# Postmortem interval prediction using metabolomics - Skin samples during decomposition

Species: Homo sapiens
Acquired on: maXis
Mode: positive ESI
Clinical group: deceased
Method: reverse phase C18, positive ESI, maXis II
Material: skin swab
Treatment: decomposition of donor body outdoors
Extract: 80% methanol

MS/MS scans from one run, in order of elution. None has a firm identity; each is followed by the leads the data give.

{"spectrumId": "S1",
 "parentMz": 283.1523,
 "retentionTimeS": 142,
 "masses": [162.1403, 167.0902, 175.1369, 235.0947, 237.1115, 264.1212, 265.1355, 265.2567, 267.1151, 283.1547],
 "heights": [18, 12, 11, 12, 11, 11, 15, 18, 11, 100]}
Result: Best ion formula, uncertain: C15H23O5+. A better scan would help confirm this.

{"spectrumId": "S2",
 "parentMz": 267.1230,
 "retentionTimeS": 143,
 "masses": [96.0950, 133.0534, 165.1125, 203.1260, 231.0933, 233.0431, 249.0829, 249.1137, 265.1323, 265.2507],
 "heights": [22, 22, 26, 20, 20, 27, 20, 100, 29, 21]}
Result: Precursor loses H2O to 249.1137. Formula candidates: C14H19O5+, score 0.61; C15H15N4O+, score 0.15. Top candidate: [M+H]+ of C14H18O5. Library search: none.

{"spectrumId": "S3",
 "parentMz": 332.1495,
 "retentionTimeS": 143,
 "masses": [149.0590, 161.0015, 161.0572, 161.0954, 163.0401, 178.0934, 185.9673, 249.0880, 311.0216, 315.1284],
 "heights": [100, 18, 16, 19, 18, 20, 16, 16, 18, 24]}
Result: Ion formula C18H22NO5+; adduct and structure open. A better scan would help confirm this. Some main peaks are unassigned, so the spectrum may be mixed.

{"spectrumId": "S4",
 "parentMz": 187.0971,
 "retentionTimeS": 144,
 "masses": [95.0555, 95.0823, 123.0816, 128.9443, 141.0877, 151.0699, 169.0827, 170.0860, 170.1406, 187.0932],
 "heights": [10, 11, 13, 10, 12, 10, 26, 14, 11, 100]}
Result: Precursor loses CH2O2 + H2O to 123.0816. Formula: undetermined. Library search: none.

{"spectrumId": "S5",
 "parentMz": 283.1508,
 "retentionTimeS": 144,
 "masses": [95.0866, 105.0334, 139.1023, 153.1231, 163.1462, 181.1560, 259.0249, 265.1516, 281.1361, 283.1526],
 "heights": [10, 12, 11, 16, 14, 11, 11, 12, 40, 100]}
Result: Best ion formula, uncertain: C15H23O5+. A better scan would help confirm this.

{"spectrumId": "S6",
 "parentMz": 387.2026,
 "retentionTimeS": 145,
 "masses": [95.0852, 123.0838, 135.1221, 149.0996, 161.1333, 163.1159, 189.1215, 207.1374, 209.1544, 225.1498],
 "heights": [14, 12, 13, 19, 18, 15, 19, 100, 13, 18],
 "label": ["C7H11+", "", "", "", "C12H17+", "", "", "C13H19O2+", "C13H21O2+", "C13H21O3+"]}
Result: Best ion formula, uncertain: C19H31O8+. Likely class: Fatty Acyls. Estimated probability 0.58.

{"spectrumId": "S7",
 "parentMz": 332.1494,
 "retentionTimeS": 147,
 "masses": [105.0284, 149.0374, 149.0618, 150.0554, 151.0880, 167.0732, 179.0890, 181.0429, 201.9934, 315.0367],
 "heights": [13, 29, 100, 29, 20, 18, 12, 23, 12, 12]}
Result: Best ion formula, uncertain: C18H22NO5+. A better scan would help confirm this. Some main peaks are unassigned, so the spectrum may be mixed.

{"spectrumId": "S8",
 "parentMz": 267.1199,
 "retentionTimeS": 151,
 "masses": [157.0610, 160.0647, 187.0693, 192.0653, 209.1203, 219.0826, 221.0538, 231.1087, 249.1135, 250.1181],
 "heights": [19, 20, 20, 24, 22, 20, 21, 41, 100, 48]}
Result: Best ion formula, uncertain: C14H19O5+. A better scan would help confirm this.

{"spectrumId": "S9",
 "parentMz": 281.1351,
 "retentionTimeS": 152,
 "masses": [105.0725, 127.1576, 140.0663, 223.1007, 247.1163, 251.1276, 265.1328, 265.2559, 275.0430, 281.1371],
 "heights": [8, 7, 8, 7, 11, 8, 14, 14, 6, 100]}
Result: Precursor loses CH2O to 251.1276. Formula: undetermined. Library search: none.

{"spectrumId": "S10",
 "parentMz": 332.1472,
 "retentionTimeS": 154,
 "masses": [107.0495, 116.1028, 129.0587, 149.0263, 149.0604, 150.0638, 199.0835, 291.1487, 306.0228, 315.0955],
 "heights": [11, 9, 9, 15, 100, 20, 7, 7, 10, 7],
 "label": ["C7H7O+ (*C(=O)c1ccccc1)", "", "", "", "C9H9O2+ (*CCOC(=O)c1ccccc1)", "", "", "", "", ""]}
Result: [M+NH4]+ of C18H18O5, probably Diethylene glycol dibenzoate, O=C(OCCOCCOC(=O)c1ccccc1)c1ccccc1. A better scan would help confirm this. Estimated probability 0.73.
Possible structures for C18H18O5 [M+NH4]+ (probability): Diethylene glycol dibenzoate, O=C(OCCOCCOC(=O)c1ccccc1)c1ccccc1, p=0.73; not listed, p=0.27

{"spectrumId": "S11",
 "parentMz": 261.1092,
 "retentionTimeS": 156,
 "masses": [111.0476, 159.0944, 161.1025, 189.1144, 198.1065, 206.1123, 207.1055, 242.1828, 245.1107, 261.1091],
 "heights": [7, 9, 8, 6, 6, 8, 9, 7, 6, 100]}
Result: Best ion formula, uncertain: C13H18NaO4+. This ion alone may not settle the call.

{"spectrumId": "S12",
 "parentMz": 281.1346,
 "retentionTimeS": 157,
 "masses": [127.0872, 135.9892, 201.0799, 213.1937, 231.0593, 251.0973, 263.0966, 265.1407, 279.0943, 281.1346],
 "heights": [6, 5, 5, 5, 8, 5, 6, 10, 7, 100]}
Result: Best ion formula, uncertain: C13H22NaO5+. This ion alone may not settle the call.

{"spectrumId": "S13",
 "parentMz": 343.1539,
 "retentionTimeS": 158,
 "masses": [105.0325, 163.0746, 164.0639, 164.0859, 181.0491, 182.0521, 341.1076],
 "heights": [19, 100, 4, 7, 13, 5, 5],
 "label": ["C7H5O+", "C10H11O2+", "", "", "C9H9O4+", "", ""]}
Result: Tentatively Di(propylene glycol) dibenzoate, CC(COCC(C)OC(=O)c1ccccc1)OC(=O)c1ccccc1 (C20H22O5, [M+H]+). Estimated probability 0.60.
Possible structures for C20H22O5 [M+H]+ (probability): Di(propylene glycol) dibenzoate, CC(COCC(C)OC(=O)c1ccccc1)OC(=O)c1ccccc1, p=0.60; 2-(2-benzoyloxypropoxy)propyl benzoate, CC(COC(=O)c1ccccc1)OCC(C)OC(=O)c1ccccc1, p=0.08; 3-(3-benzoyloxypropoxy)propyl benzoate, O=C(OCCCOCCCOC(=O)c1ccccc1)c1ccccc1, p=0.07; not listed, p=0.25

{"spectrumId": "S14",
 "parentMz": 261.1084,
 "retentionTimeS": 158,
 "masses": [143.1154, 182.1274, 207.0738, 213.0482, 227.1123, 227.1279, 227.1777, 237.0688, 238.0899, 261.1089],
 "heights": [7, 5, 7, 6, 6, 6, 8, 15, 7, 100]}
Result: Best ion formula, uncertain: C13H18NaO4+. This ion alone may not settle the call.

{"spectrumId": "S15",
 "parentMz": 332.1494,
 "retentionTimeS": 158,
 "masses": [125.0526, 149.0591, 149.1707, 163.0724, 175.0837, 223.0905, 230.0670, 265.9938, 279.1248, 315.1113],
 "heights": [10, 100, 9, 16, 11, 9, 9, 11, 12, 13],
 "label": ["", "C9H9O2+", "", "", "", "", "", "", "C15H19O5+", ""]}
Result: Best ion formula, uncertain: C18H22NO5+. Estimated probability 0.61.
Possible structures for C18H18O5 [M+NH4]+ (probability): Diethylene glycol dibenzoate, O=C(OCCOCCOC(=O)c1ccccc1)c1ccccc1, p=0.15; not listed, p=0.85

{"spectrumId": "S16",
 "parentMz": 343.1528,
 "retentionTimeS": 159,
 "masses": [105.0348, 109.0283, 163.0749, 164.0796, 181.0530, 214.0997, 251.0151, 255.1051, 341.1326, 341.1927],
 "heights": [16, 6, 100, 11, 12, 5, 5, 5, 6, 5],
 "label": ["C7H5O+", "C6H5O2+", "C10H11O2+", "", "", "", "", "", "", ""]}
Result: Tentatively Di(propylene glycol) dibenzoate, CC(COCC(C)OC(=O)c1ccccc1)OC(=O)c1ccccc1 (C20H22O5, [M+H]+). Estimated probability 0.60.
Possible structures for C20H22O5 [M+H]+ (probability): Di(propylene glycol) dibenzoate, CC(COCC(C)OC(=O)c1ccccc1)OC(=O)c1ccccc1, p=0.60; 3-(3-benzoyloxypropoxy)propyl benzoate, O=C(OCCCOCCCOC(=O)c1ccccc1)c1ccccc1, p=0.06; 2-(2-benzoyloxypropoxy)propyl benzoate, CC(COC(=O)c1ccccc1)OCC(C)OC(=O)c1ccccc1, p=0.06; not listed, p=0.28

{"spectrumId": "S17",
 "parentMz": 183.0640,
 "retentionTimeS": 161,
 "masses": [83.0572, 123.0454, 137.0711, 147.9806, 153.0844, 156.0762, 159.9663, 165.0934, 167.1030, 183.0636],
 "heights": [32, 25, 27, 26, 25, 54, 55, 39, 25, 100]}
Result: Ion formula C9H11O4+; adduct and structure open. A better scan would help confirm this. Some main peaks are unassigned, so the spectrum may be mixed.

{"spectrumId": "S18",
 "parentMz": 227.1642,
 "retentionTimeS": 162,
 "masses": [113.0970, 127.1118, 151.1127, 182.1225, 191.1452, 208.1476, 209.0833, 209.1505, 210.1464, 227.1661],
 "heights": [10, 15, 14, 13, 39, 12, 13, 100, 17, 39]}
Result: Best ion formula, uncertain: C13H23O3+.

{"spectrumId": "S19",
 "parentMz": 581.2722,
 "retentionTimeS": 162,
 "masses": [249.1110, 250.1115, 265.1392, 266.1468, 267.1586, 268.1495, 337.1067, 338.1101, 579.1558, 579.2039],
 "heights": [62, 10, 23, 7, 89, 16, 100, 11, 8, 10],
 "label": ["", "", "C13H22NaO4+", "", "", "", "", "", "", ""]}
Result: Best ion formula, uncertain: C31H42NaO9+. A better scan would help confirm this. Estimated probability 0.75.

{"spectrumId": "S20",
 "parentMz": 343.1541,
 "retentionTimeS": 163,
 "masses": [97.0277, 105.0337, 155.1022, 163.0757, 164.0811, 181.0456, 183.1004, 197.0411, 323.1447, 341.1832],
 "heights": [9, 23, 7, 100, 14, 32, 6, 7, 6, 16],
 "label": ["C5H5O2+", "C7H5O+", "", "C10H11O2+", "", "", "C10H15O3+", "", "", ""]}
Result: Tentatively Di(propylene glycol) dibenzoate, CC(COCC(C)OC(=O)c1ccccc1)OC(=O)c1ccccc1 (C20H22O5, [M+H]+). Estimated probability 0.60.
Possible structures for C20H22O5 [M+H]+ (probability): Di(propylene glycol) dibenzoate, CC(COCC(C)OC(=O)c1ccccc1)OC(=O)c1ccccc1, p=0.60; 2-(2-benzoyloxypropoxy)propyl benzoate, CC(COC(=O)c1ccccc1)OCC(C)OC(=O)c1ccccc1, p=0.07; 3-(3-benzoyloxypropoxy)propyl benzoate, O=C(OCCCOCCCOC(=O)c1ccccc1)c1ccccc1, p=0.06; not listed, p=0.27

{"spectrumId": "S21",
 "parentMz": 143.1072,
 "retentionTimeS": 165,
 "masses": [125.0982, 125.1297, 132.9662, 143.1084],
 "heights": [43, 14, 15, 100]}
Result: Best ion formula, uncertain: C8H15O2+.

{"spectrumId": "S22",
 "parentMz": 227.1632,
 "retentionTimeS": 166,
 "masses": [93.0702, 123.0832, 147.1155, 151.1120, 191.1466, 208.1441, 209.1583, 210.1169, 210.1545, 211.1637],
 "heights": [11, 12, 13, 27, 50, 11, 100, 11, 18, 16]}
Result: Best ion formula, uncertain: C13H23O3+. Some main peaks are unassigned, so the spectrum may be mixed.

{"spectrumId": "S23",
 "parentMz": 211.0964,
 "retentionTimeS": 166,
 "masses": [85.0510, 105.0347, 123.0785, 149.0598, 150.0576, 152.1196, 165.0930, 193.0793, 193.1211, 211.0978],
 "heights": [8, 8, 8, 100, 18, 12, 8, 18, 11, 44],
 "label": ["", "C7H5O+", "", "C9H9O2+", "", "", "", "", "", "C11H15O4+ (precursor)"]}
Result: Tentatively 2-(2-Hydroxyethoxy)ethyl benzoate, O=C(OCCOCCO)c1ccccc1 (C11H14O4, [M+H]+). Estimated probability 0.68.
Possible structures for C11H14O4 [M+H]+ (probability): 2-(2-Hydroxyethoxy)ethyl benzoate, O=C(OCCOCCO)c1ccccc1, p=0.68; not listed, p=0.32

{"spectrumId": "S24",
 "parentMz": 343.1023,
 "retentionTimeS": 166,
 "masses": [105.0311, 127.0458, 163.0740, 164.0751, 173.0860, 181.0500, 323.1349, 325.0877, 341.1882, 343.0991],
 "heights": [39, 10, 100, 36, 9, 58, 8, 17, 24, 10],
 "label": ["", "", "C10H11O2+", "", "", "C9H9O4+", "", "", "", "C15H19O9+ (precursor)"]}
Result: Ion C15H19O9+, likely [M+H-H2O]+ of C15H20O10; structure open. A better scan would help confirm this. Estimated probability 0.86.
Possible structures for C15H20O10 [M+H-H2O]+ (probability): COc1cc(C(=O)OCC2OC(O)C(O)C(O)C2O)cc(OC)c1O, p=0.42; Benzoic acid + 1O, 2MeO, O-Hex, COc1cc(C(=O)OC2OC(CO)C(O)C(O)C2O)cc(OC)c1O, p=0.08; COc1cc(C(=O)OC2C(O)OC(CO)C(O)C2O)cc(OC)c1O, p=0.04; COc1cc(C(=O)OCC(O)C(O)C(O)C(O)C=O)cc(OC)c1O (in silico), p=0.03; not listed, p=0.43

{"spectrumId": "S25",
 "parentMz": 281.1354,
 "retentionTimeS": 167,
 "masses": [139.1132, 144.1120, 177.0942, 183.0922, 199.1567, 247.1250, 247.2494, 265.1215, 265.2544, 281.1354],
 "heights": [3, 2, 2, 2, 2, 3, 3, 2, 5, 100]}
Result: By mass alone: 139.1132 C9H15O+. Formula: undetermined. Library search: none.

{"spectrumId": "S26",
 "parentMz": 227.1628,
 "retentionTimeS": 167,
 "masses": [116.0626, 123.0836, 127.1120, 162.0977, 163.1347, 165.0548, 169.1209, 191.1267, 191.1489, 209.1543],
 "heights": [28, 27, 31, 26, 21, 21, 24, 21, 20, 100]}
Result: Best ion formula, uncertain: C13H23O3+.

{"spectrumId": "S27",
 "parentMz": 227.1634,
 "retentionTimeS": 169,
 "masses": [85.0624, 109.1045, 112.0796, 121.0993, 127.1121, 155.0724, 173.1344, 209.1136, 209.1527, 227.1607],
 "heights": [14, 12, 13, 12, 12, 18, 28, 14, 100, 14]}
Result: Best ion formula, uncertain: C13H23O3+.

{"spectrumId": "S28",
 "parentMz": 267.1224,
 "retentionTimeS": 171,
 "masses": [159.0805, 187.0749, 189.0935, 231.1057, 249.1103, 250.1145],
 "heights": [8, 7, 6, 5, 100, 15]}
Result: Best ion formula, uncertain: C15H15N4O+. A better scan would help confirm this.

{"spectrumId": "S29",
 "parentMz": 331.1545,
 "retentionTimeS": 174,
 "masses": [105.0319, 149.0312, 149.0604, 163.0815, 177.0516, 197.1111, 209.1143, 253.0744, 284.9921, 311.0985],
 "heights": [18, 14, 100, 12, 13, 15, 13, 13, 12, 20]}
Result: Ion formula C19H23O5+; adduct and structure open. A better scan would help confirm this. Some main peaks are unassigned, so the spectrum may be mixed.

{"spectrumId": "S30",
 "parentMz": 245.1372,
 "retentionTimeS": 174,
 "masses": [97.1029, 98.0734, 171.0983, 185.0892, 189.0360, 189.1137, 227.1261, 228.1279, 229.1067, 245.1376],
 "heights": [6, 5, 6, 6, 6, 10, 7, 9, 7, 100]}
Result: Best ion formula, uncertain: C12H21O5+. A better scan would help confirm this.

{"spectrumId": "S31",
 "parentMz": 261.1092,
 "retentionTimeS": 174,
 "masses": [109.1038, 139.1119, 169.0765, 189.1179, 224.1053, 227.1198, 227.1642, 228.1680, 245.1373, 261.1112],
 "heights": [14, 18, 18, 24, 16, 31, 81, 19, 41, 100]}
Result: Formula: undetermined. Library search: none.

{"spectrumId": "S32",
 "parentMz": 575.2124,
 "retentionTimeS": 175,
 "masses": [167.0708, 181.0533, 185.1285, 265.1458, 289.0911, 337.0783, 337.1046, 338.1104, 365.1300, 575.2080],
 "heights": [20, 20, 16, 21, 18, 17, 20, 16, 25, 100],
 "label": ["C9H11O3+", "", "", "C15H21O4+", "", "C12H17O11+", "C18H18NaO5+", "", "", "C27H36NaO12+ (precursor)"]}
Result: Best ion formula, uncertain: C27H36NaO12+. A better scan would help confirm this. Estimated probability 0.63.

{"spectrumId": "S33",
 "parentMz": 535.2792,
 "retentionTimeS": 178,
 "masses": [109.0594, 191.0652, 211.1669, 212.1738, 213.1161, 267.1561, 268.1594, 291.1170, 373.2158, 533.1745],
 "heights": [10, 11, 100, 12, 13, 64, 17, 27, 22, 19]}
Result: Best ion formula, uncertain: C25H43O12+. A better scan would help confirm this. Some main peaks are unassigned, so the spectrum may be mixed.

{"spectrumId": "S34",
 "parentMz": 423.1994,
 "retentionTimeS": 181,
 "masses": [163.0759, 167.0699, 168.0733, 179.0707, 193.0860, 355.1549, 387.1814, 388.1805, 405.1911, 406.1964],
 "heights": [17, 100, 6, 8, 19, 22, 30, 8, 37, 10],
 "label": ["C10H11O2+", "C9H11O3+", "", "C10H11O3+", "C11H13O3+", "C21H23O5+", "C22H27O6+", "", "C22H29O7+", ""]}
Result: Tentatively 5,5'-Dimethoxysecoisolariciresinol, COc1cc(CC(CO)C(CO)Cc2cc(OC)c(O)c(OC)c2)cc(OC)c1O (C22H30O8, [M+H]+). Likely class: Dibenzylbutane lignans. Estimated probability 0.57.
Possible structures for C22H30O8 [M+H]+ (probability): 5,5'-Dimethoxysecoisolariciresinol, COc1cc(CC(CO)C(CO)Cc2cc(OC)c(O)c(OC)c2)cc(OC)c1O, p=0.57; not listed, p=0.43
